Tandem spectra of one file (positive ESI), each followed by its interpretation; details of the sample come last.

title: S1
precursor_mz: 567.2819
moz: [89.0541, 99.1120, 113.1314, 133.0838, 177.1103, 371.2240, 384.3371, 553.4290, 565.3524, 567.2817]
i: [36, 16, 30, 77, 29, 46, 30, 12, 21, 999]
By mass alone: 113.1314 C8H17+. Observed at 5.0 min.

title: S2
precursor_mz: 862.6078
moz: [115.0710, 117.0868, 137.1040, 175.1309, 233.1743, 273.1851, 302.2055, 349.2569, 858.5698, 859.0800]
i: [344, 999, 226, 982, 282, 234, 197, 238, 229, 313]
Unknown. Observed at 6.7 min.

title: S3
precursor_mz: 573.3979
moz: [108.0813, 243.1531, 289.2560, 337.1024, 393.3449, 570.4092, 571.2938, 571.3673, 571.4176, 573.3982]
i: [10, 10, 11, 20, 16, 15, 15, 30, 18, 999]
By mass alone: 108.0813 C7H10N+. Observed at 5.3 min.

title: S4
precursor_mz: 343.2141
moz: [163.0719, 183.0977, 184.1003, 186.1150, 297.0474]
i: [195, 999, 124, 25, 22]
Candidate ion formulas, none certain: C19H27N4O2+ (72% of fragment height). Observed at 1.6 min.

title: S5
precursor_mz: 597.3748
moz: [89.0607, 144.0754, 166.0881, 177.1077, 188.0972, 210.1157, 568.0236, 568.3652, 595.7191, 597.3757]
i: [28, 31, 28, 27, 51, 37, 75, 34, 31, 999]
By mass alone: 89.0607 C4H9O2+. Observed at 5.7 min.

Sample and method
Species: Homo sapiens
Mass spectrometer: maXis
Material: skin
Clinical group: healthy
Study: DrugMetabolism
